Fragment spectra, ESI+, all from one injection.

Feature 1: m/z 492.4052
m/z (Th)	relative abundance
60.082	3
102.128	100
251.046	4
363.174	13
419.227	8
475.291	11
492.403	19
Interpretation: Small ions: 102.128 C6H16N+. Tentative formulas, best first: C30H54NO4+ (34% of fragment height). Elutes at 502 s.

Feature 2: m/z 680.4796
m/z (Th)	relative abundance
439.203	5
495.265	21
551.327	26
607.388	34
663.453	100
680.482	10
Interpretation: Neutral losses: NH3 to 663.453. Fragments: 663.453 C42H64O4P+, 607.388 C38H56O4P+, 551.327 C34H48O4P+, 495.265 C30H40O4P+. [M+NH4]+ of C42H63O4P; probably Tris(2,4-di-tert-butylphenyl)phosphate, CC(C)(C)c1ccc(OP(=O)(Oc2ccc(C(C)(C)C)cc2C(C)(C)C)Oc2ccc(C(C)(C)C)cc2C(C)(C)C)c(C(C)(C)C)c1 or a near isomer. Class: Organic phosphoric acids and derivatives. Elutes at 461 s.
Candidates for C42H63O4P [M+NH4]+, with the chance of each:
Tris(2,4-di-tert-butylphenyl)phosphate, CC(C)(C)c1ccc(OP(=O)(Oc2ccc(C(C)(C)C)cc2C(C)(C)C)Oc2ccc(C(C)(C)C)cc2C(C)(C)C)c(C(C)(C)C)c1, p=0.39
tris(3,5-ditert-butylphenyl) phosphate, CC(C)(C)c1cc(OP(=O)(Oc2cc(C(C)(C)C)cc(C(C)(C)C)c2)Oc2cc(C(C)(C)C)cc(C(C)(C)C)c2)cc(C(C)(C)C)c1, p=0.04
something else, p=0.57

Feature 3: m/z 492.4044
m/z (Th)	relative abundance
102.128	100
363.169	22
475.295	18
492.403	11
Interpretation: Small ions: 102.128 C6H16N+. Tentative formulas, best first: C30H54NO4+ (43% of fragment height). Elutes at 477 s.

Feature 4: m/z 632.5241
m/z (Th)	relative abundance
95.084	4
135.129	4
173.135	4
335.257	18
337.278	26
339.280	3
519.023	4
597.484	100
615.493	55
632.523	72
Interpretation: The ion is C39H70NO5+. A better scan would help confirm this. Elutes at 425 s.

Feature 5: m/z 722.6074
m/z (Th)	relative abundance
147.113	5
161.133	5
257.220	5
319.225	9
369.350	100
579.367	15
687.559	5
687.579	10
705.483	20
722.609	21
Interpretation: Tentatively the lipid CE 20:4;O2 (C47H76O4, [M+NH4]+). A better scan would help confirm this. Elutes at 518 s.

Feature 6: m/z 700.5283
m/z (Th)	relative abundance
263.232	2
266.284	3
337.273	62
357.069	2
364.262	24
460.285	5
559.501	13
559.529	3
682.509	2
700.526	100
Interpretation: Tentatively the lipid PE O-34:3 (C39H74NO7P, [M+H]+). Elutes at 407 s.

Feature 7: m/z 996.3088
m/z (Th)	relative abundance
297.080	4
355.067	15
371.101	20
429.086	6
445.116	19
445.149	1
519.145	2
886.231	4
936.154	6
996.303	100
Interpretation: Likely siloxane background ion. Elutes at 526 s.

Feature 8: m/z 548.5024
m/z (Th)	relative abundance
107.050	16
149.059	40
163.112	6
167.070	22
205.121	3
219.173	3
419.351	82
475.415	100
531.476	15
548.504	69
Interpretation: Neutral losses: NH3 to 531.476. Peaks explained: 475.415 C31H55O3+, 419.351 C27H47O3+, 149.059 C9H9O2+. [M+NH4]+ of C35H62O3; a weak lead is Irganox 1076, CCCCCCCCCCCCCCCCCCOC(=O)CCc1cc(C(C)(C)C)c(O)c(C(C)(C)C)c1 or something close to it. Class: Fatty Acyls. Elutes at 494 s.
Candidates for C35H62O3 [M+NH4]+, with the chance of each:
Irganox 1076, CCCCCCCCCCCCCCCCCCOC(=O)CCc1cc(C(C)(C)C)c(O)c(C(C)(C)C)c1, p=0.62
octadecyl 3-(2,3-ditert-butyl-4-hydroxyphenyl)propanoate, CCCCCCCCCCCCCCCCCCOC(=O)CCc1ccc(O)c(C(C)(C)C)c1C(C)(C)C, p=0.03
something else, p=0.35

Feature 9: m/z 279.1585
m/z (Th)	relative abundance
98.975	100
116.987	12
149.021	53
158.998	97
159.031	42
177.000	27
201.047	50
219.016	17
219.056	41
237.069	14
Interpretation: Probably not a sample metabolite as such: calcium adduct ion, CaC10H27N2O4+. Elutes at 460 s.

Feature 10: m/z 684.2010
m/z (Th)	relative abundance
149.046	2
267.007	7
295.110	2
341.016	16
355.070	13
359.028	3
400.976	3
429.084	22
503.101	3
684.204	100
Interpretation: Likely siloxane background ion. Elutes at 491 s.

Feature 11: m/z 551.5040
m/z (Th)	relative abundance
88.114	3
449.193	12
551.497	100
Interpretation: Tentative composition C35H67O4+. A better scan would help confirm this. Elutes at 481 s.

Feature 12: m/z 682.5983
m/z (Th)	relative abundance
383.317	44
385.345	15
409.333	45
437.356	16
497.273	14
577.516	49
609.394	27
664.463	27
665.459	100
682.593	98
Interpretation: The ion is C41H80NO6+. A better scan would help confirm this. Elutes at 538 s.

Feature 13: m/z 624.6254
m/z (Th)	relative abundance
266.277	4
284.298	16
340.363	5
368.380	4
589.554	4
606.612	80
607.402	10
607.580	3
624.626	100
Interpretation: Tentative composition C40H82NO3+. A better scan would help confirm this. Elutes at 523 s.

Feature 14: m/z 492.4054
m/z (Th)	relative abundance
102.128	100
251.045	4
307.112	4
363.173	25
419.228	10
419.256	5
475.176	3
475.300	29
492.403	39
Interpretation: Small ions: 102.128 C6H16N+. Tentative formulas, best first: C30H54NO4+ (26% of fragment height). Elutes at 451 s.

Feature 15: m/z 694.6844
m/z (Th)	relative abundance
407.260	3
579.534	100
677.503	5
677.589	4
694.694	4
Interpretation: Likely inorganic or metal-containing ion. Elutes at 528 s.

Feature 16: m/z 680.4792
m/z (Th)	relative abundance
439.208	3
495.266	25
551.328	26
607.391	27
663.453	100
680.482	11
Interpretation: Neutral losses: NH3 to 663.453. [M+NH4]+ of C42H63O4P; probably Tris(2,4-di-tert-butylphenyl)phosphate, CC(C)(C)c1ccc(OP(=O)(Oc2ccc(C(C)(C)C)cc2C(C)(C)C)Oc2ccc(C(C)(C)C)cc2C(C)(C)C)c(C(C)(C)C)c1 or a near isomer. Class: Organic phosphoric acids and derivatives. Elutes at 485 s.
Candidates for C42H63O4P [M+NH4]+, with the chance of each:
Tris(2,4-di-tert-butylphenyl)phosphate, CC(C)(C)c1ccc(OP(=O)(Oc2ccc(C(C)(C)C)cc2C(C)(C)C)Oc2ccc(C(C)(C)C)cc2C(C)(C)C)c(C(C)(C)C)c1, p=0.39
tris(3,5-ditert-butylphenyl) phosphate, CC(C)(C)c1cc(OP(=O)(Oc2cc(C(C)(C)C)cc(C(C)(C)C)c2)Oc2cc(C(C)(C)C)cc(C(C)(C)C)c2)cc(C(C)(C)C)c1, p=0.04
something else, p=0.57

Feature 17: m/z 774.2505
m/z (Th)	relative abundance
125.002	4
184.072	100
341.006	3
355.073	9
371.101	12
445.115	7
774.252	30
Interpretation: Likely siloxane background ion. A better scan would help confirm this. Elutes at 448 s.

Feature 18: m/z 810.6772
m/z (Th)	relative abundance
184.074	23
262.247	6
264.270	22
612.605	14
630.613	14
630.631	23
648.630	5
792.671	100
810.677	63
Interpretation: Neutral losses: C6H12O6 to 630.613. Tentatively the lipid HexCer 42:2;O2 (C48H91NO8, [M+H]+). Elutes at 480 s.

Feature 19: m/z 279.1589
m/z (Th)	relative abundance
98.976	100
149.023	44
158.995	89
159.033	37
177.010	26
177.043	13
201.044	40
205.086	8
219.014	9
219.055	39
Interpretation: Probably not a sample metabolite as such: calcium adduct ion, CaC10H27N2O4+. Elutes at 430 s.

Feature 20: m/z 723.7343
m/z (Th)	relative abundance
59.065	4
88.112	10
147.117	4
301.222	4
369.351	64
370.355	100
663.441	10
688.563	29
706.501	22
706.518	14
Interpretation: Small ions: 88.112 C5H14N+. Tentative formulas, best first: C46H95N2O3+ (51% of fragment height). Elutes at 529 s.

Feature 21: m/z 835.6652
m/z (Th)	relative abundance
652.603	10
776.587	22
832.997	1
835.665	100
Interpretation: Tentative composition C47H93N2NaO6P+. Elutes at 464 s.

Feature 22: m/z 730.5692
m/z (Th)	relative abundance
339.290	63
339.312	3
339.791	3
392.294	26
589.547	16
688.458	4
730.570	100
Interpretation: Tentatively the lipid PE O-36:2 (C41H80NO7P, [M+H]+). Elutes at 463 s.

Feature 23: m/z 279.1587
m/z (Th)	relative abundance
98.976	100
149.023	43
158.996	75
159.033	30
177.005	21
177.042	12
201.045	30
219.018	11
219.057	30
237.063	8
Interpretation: Probably not a sample metabolite as such: calcium adduct ion, CaC10H27N2O4+. Elutes at 507 s.

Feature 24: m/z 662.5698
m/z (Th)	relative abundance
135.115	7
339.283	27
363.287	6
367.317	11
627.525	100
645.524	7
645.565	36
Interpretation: The ion is C41H76NO5+. Elutes at 477 s.

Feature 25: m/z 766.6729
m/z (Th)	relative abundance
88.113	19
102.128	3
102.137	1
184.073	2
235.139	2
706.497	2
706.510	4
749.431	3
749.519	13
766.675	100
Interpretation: Small ions: 102.128 C6H16N+, 88.113 C5H14N+. Elutes at 534 s.

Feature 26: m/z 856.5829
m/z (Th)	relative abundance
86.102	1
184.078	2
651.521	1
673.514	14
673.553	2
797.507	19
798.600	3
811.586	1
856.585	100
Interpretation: Neutral losses: C3H9N to 797.507. Ion C48H84NNaO8P+, likely [M+Na]+ of C48H84NO8P; structure open. Class: Glycerophospholipids. Elutes at 409 s.

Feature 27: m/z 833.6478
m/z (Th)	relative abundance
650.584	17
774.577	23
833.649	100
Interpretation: Neutral losses: C3H9N to 774.577. Likely the lipid SM 42:3;O2 (C47H91N2O6P, [M+Na]+). Elutes at 441 s.

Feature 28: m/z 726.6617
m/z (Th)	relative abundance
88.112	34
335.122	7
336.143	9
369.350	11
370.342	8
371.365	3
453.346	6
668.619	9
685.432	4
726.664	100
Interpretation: Tentative composition C44H88NO6+. A better scan would help confirm this. Elutes at 529 s.

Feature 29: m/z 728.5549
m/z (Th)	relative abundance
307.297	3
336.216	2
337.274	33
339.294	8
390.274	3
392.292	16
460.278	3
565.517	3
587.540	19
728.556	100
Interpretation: Fragments: 587.540 C39H71O3+, 565.517 C36H69O4+, 337.274 C21H37O3+, 336.216 C19H30NO4+. Tentatively the lipid PE O-36:3 (C41H78NO7P, [M+H]+). Elutes at 437 s.

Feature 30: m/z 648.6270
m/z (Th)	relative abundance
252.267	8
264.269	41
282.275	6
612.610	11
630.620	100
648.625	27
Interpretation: Tentatively the lipid Cer 42:2;O2 (C42H81NO3, [M+H]+). Elutes at 512 s.

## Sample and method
This injection: run type: pooled QC
Data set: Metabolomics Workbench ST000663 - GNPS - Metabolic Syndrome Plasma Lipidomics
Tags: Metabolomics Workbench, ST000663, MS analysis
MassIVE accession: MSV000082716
